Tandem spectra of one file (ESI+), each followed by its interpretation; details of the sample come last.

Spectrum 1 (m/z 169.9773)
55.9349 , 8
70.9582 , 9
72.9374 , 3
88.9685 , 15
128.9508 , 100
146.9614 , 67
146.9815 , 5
Reads as inorganic or metal-containing ion. RT 279 s.

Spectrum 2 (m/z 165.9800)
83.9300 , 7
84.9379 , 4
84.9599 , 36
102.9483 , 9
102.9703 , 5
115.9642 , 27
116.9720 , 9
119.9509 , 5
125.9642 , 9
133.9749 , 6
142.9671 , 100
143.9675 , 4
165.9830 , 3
Reads as inorganic or metal-containing ion. RT 279 s.

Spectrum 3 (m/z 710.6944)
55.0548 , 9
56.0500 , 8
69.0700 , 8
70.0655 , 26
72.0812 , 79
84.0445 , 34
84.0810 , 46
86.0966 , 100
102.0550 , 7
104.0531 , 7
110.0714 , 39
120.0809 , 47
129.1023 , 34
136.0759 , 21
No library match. Formula candidates: C45H93NO2P+, score 0.27. Fragments with one fitting formula: 136.0759 C8H10NO+, 129.1023 C6H13N2O+, 120.0809 C8H10N+, 110.0714 C5H8N3+, 102.0550 C4H8NO2+, 86.0966 C5H12N+, 84.0810 C5H10N+, 84.0445 C4H6NO+, 72.0812 C4H10N+, 70.0655 C4H8N+, 69.0700 C5H9+, 56.0500 C3H6N+, 55.0548 C4H7+. Possible markers: 136.0759 (tyrosine immonium), 120.0809 (phenylalanine immonium), 110.0714 (histidine immonium). RT 280 s.

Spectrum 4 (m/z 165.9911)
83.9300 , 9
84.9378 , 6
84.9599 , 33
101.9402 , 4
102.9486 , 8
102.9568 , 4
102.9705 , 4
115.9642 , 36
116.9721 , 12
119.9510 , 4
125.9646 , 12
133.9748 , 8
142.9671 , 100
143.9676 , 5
Reads as inorganic or metal-containing ion. RT 281 s.

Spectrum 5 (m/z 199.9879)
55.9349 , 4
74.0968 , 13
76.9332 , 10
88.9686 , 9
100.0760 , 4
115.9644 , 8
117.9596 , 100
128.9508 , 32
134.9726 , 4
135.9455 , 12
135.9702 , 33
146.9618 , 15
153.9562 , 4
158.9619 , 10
Reads as inorganic or metal-containing ion. RT 282 s.

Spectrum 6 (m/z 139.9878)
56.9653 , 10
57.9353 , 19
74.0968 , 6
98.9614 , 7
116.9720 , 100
Reads as inorganic or metal-containing ion. This scan alone may not settle the call. RT 284 s.

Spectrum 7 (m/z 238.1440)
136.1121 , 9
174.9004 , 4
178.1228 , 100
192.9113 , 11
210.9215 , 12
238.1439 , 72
C13H20NO3+; most likely C13H19NO3 as [M+H]+. No structure assigned. RT 284 s.
Assigned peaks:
- 136.1121 = C9H14N+ loss of C4H6O3
- 178.1228 = C11H16NO+ loss of C2H4O2
- 238.1439 = C13H20NO3+ (precursor)

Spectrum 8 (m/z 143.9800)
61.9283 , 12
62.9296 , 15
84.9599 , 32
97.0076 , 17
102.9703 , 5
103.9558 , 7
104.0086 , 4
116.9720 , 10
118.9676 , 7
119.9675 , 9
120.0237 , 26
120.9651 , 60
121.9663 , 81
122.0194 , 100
Reads as inorganic or metal-containing ion. RT 286 s.

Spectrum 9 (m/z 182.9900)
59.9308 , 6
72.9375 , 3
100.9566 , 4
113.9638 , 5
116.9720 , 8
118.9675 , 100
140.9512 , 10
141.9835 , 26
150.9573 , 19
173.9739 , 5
Reads as inorganic or metal-containing ion. RT 287 s.

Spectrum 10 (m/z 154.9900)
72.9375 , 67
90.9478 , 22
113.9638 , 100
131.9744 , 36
Reads as inorganic or metal-containing ion. RT 293 s.

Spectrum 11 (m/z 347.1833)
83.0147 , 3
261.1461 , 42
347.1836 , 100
C18H28NaO5+; most likely C18H28O5 as [M+Na]+. No structure assigned. This scan alone may not settle the call. RT 293 s.
Assigned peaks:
- 261.1461 = C14H22NaO3+ loss of C4H6O2
- 347.1836 = C18H28NaO5+ (precursor)

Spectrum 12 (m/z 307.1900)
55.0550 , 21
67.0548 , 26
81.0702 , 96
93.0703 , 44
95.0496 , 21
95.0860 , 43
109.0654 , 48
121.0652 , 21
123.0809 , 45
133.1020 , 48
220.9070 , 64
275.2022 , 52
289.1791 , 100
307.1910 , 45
Best ion formula, uncertain: C18H27O4+. RT 295 s.
Assigned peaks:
- 55.0550 = C4H7+
- 67.0548 = C5H7+
- 81.0702 = C6H9+
- 93.0703 = C7H9+
- 95.0496 = C6H7O+
- 95.0860 = C7H11+
- 109.0654 = C7H9O+ loss of C11H18O3
- 121.0652 = C8H9O+ loss of C10H18O3
- 123.0809 = C8H11O+ loss of C10H16O3
- 133.1020 = C10H13+ loss of C8H14O4
- 307.1910 = C18H27O4+ (precursor)

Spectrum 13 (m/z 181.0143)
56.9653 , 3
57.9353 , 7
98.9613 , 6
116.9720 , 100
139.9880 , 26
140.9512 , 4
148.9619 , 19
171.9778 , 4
Reads as inorganic or metal-containing ion. RT 295 s.

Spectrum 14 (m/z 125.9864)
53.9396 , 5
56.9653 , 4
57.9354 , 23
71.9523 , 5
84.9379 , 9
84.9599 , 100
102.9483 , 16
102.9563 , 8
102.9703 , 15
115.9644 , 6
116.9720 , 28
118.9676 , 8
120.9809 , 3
Reads as inorganic or metal-containing ion. RT 296 s.

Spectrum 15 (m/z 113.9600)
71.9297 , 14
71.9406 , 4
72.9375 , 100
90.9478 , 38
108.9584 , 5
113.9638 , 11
Reads as inorganic or metal-containing ion. RT 300 s.

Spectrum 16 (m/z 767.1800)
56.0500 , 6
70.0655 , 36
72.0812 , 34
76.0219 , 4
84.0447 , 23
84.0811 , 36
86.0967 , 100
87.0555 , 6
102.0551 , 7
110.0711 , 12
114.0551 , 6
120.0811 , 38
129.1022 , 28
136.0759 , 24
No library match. No confident formula. Fragments with one fitting formula: 136.0759 C8H10NO+, 129.1022 C6H13N2O+, 120.0811 C8H10N+, 114.0551 C5H8NO2+, 110.0711 C5H8N3+, 102.0551 C4H8NO2+, 87.0555 C3H7N2O+, 86.0967 C5H12N+, 84.0811 C5H10N+, 84.0447 C4H6NO+, 72.0812 C4H10N+, 70.0655 C4H8N+, 56.0500 C3H6N+. Possible markers: 136.0759 (tyrosine immonium), 120.0811 (phenylalanine immonium), 86.0967 (leucine or isoleucine immonium). RT 301 s.

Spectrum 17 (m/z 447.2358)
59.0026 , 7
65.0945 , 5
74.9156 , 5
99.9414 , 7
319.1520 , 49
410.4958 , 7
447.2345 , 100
Best ion formula, uncertain: C23H36NaO7+. RT 304 s.
Assigned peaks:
- 319.1520 = C16H24NaO5+ loss of C7H12O2
- 447.2345 = C23H36NaO7+ (precursor)

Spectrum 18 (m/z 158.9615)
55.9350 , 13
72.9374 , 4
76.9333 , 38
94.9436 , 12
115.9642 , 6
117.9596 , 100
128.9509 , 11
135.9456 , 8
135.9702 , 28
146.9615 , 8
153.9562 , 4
Reads as inorganic or metal-containing ion. RT 304 s.

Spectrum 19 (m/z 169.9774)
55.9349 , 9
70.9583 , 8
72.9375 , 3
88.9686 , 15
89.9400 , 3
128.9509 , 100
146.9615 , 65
Reads as inorganic or metal-containing ion. RT 309 s.

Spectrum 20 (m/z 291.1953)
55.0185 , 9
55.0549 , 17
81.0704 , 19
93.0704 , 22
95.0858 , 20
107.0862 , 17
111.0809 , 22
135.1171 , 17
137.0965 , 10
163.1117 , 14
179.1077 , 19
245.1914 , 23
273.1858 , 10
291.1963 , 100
The ion is C18H27O3+. RT 310 s.
Assigned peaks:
- 55.0185 = C3H3O+
- 55.0549 = C4H7+
- 81.0704 = C6H9+
- 93.0704 = C7H9+ loss of C11H18O3
- 95.0858 = C7H11+ loss of C11H16O3
- 107.0862 = C8H11+ loss of C10H16O3
- 111.0809 = C7H11O+ loss of C11H16O2
- 135.1171 = C10H15+ loss of C8H12O3
- 137.0965 = C9H13O+ loss of C9H14O2
- 163.1117 = C11H15O+ loss of C7H12O2
- 179.1077 = C11H15O2+ loss of C7H12O
- 273.1858 = C18H25O2+ loss of H2O
- 291.1963 = C18H27O3+ (precursor)

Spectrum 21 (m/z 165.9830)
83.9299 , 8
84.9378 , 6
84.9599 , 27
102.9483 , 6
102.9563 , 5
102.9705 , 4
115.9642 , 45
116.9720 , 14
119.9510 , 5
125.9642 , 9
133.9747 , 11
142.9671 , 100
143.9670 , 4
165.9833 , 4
Reads as inorganic or metal-containing ion. RT 310 s.

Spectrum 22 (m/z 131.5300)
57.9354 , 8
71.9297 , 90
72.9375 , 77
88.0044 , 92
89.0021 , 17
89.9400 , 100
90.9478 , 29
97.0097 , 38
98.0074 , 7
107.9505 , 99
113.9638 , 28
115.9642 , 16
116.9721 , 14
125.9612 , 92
Reads as inorganic or metal-containing ion. RT 312 s.

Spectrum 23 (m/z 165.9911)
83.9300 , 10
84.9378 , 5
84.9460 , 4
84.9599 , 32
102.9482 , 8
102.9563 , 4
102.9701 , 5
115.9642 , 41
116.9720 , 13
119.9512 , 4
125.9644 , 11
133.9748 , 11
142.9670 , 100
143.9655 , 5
Reads as inorganic or metal-containing ion. RT 313 s.

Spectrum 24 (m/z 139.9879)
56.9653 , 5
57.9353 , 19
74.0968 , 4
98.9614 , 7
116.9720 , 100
Reads as inorganic or metal-containing ion. This scan alone may not settle the call. RT 314 s.

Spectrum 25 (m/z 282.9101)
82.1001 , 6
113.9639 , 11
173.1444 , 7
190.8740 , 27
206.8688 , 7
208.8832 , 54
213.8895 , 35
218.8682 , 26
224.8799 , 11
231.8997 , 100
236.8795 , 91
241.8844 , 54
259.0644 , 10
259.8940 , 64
Reads as inorganic or metal-containing ion. RT 315 s.

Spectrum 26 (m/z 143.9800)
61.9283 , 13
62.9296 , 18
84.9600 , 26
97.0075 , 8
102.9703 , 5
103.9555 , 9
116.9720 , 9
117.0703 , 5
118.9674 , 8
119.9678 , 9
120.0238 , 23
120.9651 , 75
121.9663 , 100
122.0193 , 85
Reads as inorganic or metal-containing ion. RT 316 s.

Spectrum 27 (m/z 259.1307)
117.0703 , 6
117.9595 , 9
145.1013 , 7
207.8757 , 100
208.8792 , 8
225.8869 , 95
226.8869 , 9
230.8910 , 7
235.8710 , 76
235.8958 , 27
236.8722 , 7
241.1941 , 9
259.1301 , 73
Reads as inorganic or metal-containing ion. RT 317 s.

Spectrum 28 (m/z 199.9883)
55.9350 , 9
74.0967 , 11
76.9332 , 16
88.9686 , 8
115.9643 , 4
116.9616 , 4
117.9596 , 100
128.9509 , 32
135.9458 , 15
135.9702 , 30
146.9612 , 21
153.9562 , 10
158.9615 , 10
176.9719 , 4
Reads as inorganic or metal-containing ion. RT 318 s.

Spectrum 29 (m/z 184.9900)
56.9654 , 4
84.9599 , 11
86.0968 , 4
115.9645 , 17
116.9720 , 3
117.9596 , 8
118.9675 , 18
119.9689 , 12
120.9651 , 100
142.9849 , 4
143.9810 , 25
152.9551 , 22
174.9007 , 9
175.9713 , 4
Reads as inorganic or metal-containing ion. RT 320 s.

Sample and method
Organism: Mus musculus
Acquired on: Q Exactive
This injection: extract: methanol-water (1:1); method: C18 reverse phase, positive ESI, Q Exactive; sex: female; material: bladder
Study: ABX 3D Mouse Plates 17-21
Repository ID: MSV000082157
